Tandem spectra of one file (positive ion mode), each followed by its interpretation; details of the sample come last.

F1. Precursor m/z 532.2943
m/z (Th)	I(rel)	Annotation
126.0224	260	C2H8NO3S+
199.1510	85	C12H23S+
253.1972	137
307.2391	126
353.2461	99	C24H33O2+
460.2556	100	C26H38NO4S+ (H8O4 lost)
478.2628	1000	C26H40NO5S+ (3 H2O lost)
479.2645	272
480.2715	127
496.2737	357	C26H42NO6S+ (2 H2O lost)
497.2786	136
514.2831	294	C26H44NO7S+ (H2O lost)
515.2950	93
532.2982	108	precursor
-> [M+H]+ of C26H45NO8S; a weak lead is CC(CC(O)C(=O)NCCS(=O)(=O)O)C1CCC2C3C(O)CC4CC(O)CCC4(C)C3CC(O)C12C or something close to it. Class: Steroids and steroid derivatives. Elutes at 5.2 min.
Structure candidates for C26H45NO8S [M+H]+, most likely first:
20% CC(CC(O)C(=O)NCCS(=O)(=O)O)C1CCC2C3C(O)CC4CC(O)CCC4(C)C3CC(O)C12C
3% CC(CC(O)C(=O)NCCS(=O)(=O)O)C1CC(O)C2C3C(O)CC4CC(O)CCC4(C)C3CCC12C
77% something else

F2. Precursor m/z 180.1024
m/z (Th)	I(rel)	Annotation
112.0802	33
120.0445	81	C7H6NO+ (C3H8O lost)
124.0396	13	C6H6NO2+ (C4H8 lost)
137.0600	12	C8H9O2+ (C2H5N lost)
138.0046	14
138.0538	126
139.0553	11
146.0828	15
147.0691	37	C9H9NO+•
151.0620	11
158.9637	13
162.0929	102	C10H12NO+ (H2O lost)
163.0447	11
180.1032	1000	precursor
-> C10H14NO2+; most likely C10H13NO2 as [M+H]+. No structure assigned. This scan alone may not settle the call. Elutes at 5.2 min.

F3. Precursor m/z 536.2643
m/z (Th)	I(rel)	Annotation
148.0045	924	C2H7NNaO3S+
150.0020	62
393.2445	117
394.2456	58
410.2614	62
411.2493	371	C24H36NaO4+
412.2510	60
497.2752	52
498.2650	64
518.2548	1000	C26H41NNaO6S+ (H2O lost)
519.2568	297
520.2639	92
527.2209	57
536.2675	693	precursor
-> [M+Na]+ of C26H43NO7S; a weak lead is CC(CCC(=O)NCCS(=O)(=O)O)C1CCC2C3C(O)CC4CC(O)CCC4(C)C3CC(=O)C12C or something close to it. Class: Steroids and steroid derivatives. Elutes at 5.3 min.

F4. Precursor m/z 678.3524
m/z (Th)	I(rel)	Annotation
126.0253	57
213.1643	98	C16H21+
319.2414	121	C24H31+
337.2544	320
338.2558	83
462.2691	1000	C22H40NO9+
463.2683	320	C26H39O7+
464.2698	98
480.2787	461
481.2786	133
498.2858	457
499.2875	233
516.2977	370
517.3041	151
-> [M+H]+ of C32H55NO12S; a weak lead is CC(CCC(=O)NCCS(=O)(=O)O)C1CCC2C3C(O)CC4CC(OC5OC(CO)C(O)C(O)C5O)CCC4(C)C3CC(O)C12C or something close to it. Elutes at 5.3 min.
Structure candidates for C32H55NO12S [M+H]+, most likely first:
12% CC(CCC(=O)NCCS(=O)(=O)O)C1CCC2C3C(O)CC4CC(OC5OC(CO)C(O)C(O)C5O)CCC4(C)C3CC(O)C12C
88% something else

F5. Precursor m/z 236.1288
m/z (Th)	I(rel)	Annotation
82.0651	403	C5H8N+
95.0483	248	C6H7O+
99.0779	109
110.0611	876	C6H8NO+
127.0752	295	C7H11O2+
134.0979	112	C9H12N+
144.0885	112
146.1021	167
148.1104	236
152.0251	132
152.0700	504	C8H10NO2+ (C5H8O lost)
176.1051	190
208.1353	1000
236.1258	372	precursor
-> C13H18NO3+; most likely C13H17NO3 as [M+H]+. No structure assigned. This scan alone may not settle the call. Elutes at 5.4 min.

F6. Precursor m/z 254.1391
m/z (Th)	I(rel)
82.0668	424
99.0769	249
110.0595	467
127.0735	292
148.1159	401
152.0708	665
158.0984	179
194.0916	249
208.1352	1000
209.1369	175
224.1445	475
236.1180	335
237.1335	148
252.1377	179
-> C13H20NO4+; most likely C13H19NO4 as [M+H]+. No structure assigned. Elutes at 5.4 min.

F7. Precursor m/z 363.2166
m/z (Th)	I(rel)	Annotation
121.0646	76	C8H9O+
121.1008	47	C9H13+
131.0846	32	C10H11+
145.1002	51	C11H13+
147.0805	31	C10H11O+
159.1181	29	C12H15+
189.1288	38	C13H17O+
258.1662	28
281.1898	55	C20H25O+ (CH6O4 lost)
299.1991	76	C20H27O2+ (CH2O2 + H2O lost)
309.1864	73	C21H25O2+ (3 H2O lost)
327.1964	110	C21H27O3+ (2 H2O lost)
345.2096	67
363.2172	1000	precursor
-> C21H31O5+; most likely C21H30O5 as [M+H]+. No structure assigned. Elutes at 5.4 min.
Structure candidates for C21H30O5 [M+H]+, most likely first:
30% Hydrocortisone, CC12CCC(=O)C=C1CCC1C2C(O)CC2(C)C1CCC2(O)C(=O)CO
14% 18-hydroxycorticosterone, CC12CCC(=O)C=C1CCC1C2C(O)CC2(CO)C(C(=O)CO)CCC12
10% CC12CCC(=O)C=C1CCC1C2C(O)CC2(C)C(C(O)C(=O)O)CCC12
9% CC1CC2C3CCC4=CC(=O)CCC4(C)C3C(O)CC2(C)C1(O)C(=O)O
5% CC12CCC(=O)C=C1CCC1C2C(O)(O)CC2(C)C(C(=O)CO)CCC12
32% something else

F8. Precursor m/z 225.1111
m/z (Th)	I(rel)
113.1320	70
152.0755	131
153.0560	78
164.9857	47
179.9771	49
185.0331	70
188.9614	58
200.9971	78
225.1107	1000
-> Ion formula probably C10H18NaO4+. This ion alone may not settle the call. Elutes at 5.4 min.

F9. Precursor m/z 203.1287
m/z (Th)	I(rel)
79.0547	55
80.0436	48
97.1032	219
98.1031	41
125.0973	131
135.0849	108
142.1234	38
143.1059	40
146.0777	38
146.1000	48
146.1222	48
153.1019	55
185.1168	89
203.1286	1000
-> Ion formula probably C10H19O4+. Elutes at 5.4 min.

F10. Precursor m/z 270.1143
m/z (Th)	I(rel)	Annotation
105.0713	105	C8H9+
165.0695	136	C13H9+
177.0000	105
181.0855	219	C10H13O3+ (C6H3N lost)
182.0657	154
182.0970	1000	C13H12N+ (C3H4O3 lost)
183.0979	241
210.0929	509	C14H12NO+ (C2H4O2 lost)
211.1366	184
237.1120	110
242.1169	781	C15H16NO2+ (CO lost)
243.9813	145
255.9926	114
270.1182	320
-> Ion formula probably C16H16NO3+. This scan alone may not settle the call. Elutes at 5.5 min.

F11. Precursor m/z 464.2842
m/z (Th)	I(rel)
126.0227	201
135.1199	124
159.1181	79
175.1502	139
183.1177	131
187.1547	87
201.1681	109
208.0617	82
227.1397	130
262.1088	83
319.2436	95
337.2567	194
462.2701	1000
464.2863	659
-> Ion formula probably C26H42NO4S+. Elutes at 5.5 min.

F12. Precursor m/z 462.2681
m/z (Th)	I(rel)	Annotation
126.0221	195	C2H8NO3S+
159.1188	99
171.1189	69
173.1368	70	C10H21S+
185.1270	66
199.1488	127	C15H19+
208.0624	151	C10H10NO4+
209.1306	58
213.1655	73	C16H21+
227.1854	119
319.2498	66	C20H33NO2+•
337.2512	177	C24H33O+
338.2570	97
462.2677	1000	precursor
-> C26H40NO4S+; most likely C26H43NO6S as [M+H-2H2O]+. No structure assigned. Class: Steroids and steroid derivatives. Elutes at 5.5 min.

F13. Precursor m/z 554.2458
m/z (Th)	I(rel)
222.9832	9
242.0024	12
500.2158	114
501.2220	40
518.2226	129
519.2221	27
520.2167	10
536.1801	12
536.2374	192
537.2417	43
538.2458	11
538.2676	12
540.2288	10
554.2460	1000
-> Losses from the precursor: H2O to 536.2374, 2 H2O to 518.2226, 3 H2O to 500.2158. No formula scored well. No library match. Elutes at 5.6 min.

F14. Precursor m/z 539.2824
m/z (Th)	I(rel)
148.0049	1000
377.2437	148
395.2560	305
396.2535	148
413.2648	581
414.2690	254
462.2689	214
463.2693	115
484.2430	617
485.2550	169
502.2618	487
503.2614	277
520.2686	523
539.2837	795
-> Likely Taurocholic acid, CC(CCC(=O)NCCS(=O)(=O)O)C1CCC2C3C(O)CC4CC(O)CCC4(C)C3CC(O)C12C or a close isomer (C26H45NO7S, [M+Na]+). Class: Steroids and steroid derivatives. The selected precursor is its M+1 isotope peak. Elutes at 5.6 min.

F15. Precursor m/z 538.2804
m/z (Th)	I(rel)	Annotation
148.0042	250
395.2498	87
413.2652	139	C24H38NaO4+
464.2612	49	C23H39NNaO7+ (C3H6S lost)
481.2377	55
482.2425	49
484.2465	113
485.2585	71
502.2586	178
503.2604	55
520.2667	195
536.2369	85
536.2845	58
538.2802	1000	precursor
-> [M+Na]+ of C26H45NO7S; a weak lead is Taurocholic acid, CC(CCC(=O)NCCS(=O)(=O)O)C1CCC2C3C(O)CC4CC(O)CCC4(C)C3CC(O)C12C or something close to it. Class: Steroids and steroid derivatives. Elutes at 5.6 min.

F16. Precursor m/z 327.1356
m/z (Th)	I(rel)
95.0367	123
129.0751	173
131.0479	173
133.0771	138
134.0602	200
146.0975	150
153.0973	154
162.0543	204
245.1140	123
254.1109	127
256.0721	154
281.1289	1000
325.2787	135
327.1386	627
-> Losses from the precursor: CH2O2 to 281.1289. Low-mass fragments fit 146.0975 C10H12N+. No formula scored well. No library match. Elutes at 5.7 min.

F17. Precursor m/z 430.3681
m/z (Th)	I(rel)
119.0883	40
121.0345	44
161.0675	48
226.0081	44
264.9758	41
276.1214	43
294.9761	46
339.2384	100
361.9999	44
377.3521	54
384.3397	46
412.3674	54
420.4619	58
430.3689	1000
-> Ion formula probably C28H48NO2+. This scan alone may not settle the call. Elutes at 5.7 min.

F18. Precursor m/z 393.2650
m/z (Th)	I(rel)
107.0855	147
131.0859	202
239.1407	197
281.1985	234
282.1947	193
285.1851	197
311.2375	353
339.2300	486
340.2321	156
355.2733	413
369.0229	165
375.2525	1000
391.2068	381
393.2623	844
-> Ion formula probably C23H37O5+. Elutes at 5.7 min.

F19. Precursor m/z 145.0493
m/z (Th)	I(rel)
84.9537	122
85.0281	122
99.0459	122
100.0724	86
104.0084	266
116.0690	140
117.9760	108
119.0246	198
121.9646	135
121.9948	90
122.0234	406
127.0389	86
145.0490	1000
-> Ion formula probably C6H9O4+. Much of the strong signal is not assigned to this ion. Elutes at 5.7 min.

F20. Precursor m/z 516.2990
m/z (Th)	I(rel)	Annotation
126.0226	451	C2H8NO3S+
147.1181	134	C11H15+
148.0029	541
208.0598	145	C10H10NO4+
253.1937	137	C19H25+
337.2538	309	C24H33O+
338.2643	137
462.2671	1000	C26H40NO4S+ (3 H2O lost)
463.2767	251
464.2871	262
480.2755	992	C26H42NO5S+ (2 H2O lost)
495.2609	202
498.2831	560
499.2828	167
-> C26H46NO7S+; most likely C26H45NO7S as [M+H]+. No structure assigned. Class: Steroids and steroid derivatives. Elutes at 5.7 min.
Structure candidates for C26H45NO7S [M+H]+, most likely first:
7% taurohyocholic acid, CC(CCC(=O)NCCS(=O)(=O)O)C1CCC2C3C(O)C(O)C4CC(O)CCC4(C)C3CCC12C
6% CC(CCC(=O)NCCS(=O)(=O)O)C1CCC2C3(O)CCC4CC(O)CCC4(C)C3CC(O)C12C
87% something else

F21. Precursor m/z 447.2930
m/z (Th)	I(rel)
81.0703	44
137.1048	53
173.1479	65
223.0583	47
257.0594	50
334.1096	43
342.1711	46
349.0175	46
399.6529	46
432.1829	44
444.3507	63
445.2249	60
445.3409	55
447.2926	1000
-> Ion formula probably C21H44NaO8+. This ion alone may not settle the call. Elutes at 5.7 min.

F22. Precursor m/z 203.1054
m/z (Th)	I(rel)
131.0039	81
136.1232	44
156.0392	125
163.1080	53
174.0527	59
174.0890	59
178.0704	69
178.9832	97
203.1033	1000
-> Composition C11H16NaO2+; not identified further. This ion alone may not settle the call. Elutes at 5.8 min.

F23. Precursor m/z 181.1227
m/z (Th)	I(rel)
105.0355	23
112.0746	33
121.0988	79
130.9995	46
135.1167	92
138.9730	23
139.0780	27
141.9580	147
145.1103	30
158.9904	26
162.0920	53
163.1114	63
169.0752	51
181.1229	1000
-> C11H17O2+; most likely C11H16O2 as [M+H]+. No structure assigned. Elutes at 5.8 min.

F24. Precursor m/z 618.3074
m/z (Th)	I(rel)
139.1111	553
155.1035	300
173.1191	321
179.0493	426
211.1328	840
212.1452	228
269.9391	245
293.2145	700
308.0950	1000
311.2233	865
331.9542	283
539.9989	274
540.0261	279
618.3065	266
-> No formula scored well. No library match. Elutes at 5.8 min.

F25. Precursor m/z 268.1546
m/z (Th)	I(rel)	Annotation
82.0656	134	C5H8N+
110.0613	274	C6H8NO+
113.0619	182
130.9990	140
141.0920	235	C8H13O2+
148.0845	109
148.1156	517
157.0043	112
166.0859	534	C9H12NO2+
176.1057	106
195.0296	159
207.0235	137
222.1502	1000	C13H20NO2+ (CH2O2 lost)
250.1393	313
-> C14H22NO4+; most likely C14H21NO4 as [M+H]+. No structure assigned. Elutes at 5.9 min.

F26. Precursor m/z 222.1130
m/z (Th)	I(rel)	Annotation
82.0638	249
110.0574	182
131.0019	184
135.0660	67
138.0562	112	C7H8NO2+ (C5H8O lost)
148.1118	208	C10H14N+ (C2H2O3 lost)
149.0130	120
151.0133	72
167.0230	74
182.9515	81
189.0863	72
194.1176	766	C11H16NO2+ (CO lost)
200.0580	86
222.1124	1000	precursor
-> C12H16NO3+; most likely C12H15NO3 as [M+H]+. No structure assigned. Elutes at 5.9 min.
Structure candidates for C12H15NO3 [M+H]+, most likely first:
16% CCC(C)C1C(=O)OCc2ccc(C=O)n21
4% CC(C)CC1C(=O)OCc2ccc(C=O)n21
80% something else

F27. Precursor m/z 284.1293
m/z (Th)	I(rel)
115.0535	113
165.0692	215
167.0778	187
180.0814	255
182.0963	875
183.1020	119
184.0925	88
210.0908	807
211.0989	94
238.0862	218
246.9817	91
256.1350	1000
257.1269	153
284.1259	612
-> Losses from the precursor: CO to 256.1350, C2H6O to 238.0862. Formula candidates: C17H18NO3+, score 0.83. If right, neutral C17H17NO3, [M+H]+. Under C17H18NO3+: main product ions: 256.1350 C16H18NO2+, 238.0862 C15H12NO2+, 210.0908 C14H12NO+, 182.0963 C13H12N+, 180.0814 C13H10N+, 165.0692 C13H9+, 115.0535 C9H7+. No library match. Elutes at 5.9 min.

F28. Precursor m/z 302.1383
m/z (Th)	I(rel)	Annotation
140.1400	125
152.0695	132
165.0713	495	C13H9+
180.0822	303	C13H10N+
180.1741	101
182.0963	927	C13H12N+
183.1046	206	C13H13N+•
210.0675	101	C14H10O2+•
210.0948	822
211.0947	188
214.1229	122	C14H16NO+ (C3H4O3 lost)
218.1094	153
256.1342	1000	C16H18NO2+ (CH2O2 lost)
257.1354	338
-> Ion formula probably C17H20NO4+. Elutes at 5.9 min.

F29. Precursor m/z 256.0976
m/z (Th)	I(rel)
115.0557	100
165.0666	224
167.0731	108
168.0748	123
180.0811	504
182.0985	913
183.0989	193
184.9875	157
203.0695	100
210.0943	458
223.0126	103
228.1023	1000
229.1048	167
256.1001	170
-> Composition C15H14NO3+; not identified further. This scan alone may not settle the call. Elutes at 6.0 min.

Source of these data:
Sample origin: Mus musculus
MS platform: maXis
Study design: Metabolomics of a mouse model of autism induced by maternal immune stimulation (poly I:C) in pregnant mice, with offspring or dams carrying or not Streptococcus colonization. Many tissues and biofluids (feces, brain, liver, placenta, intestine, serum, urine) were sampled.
Material: liver
Treatment: saline, no Streptococcus
Title: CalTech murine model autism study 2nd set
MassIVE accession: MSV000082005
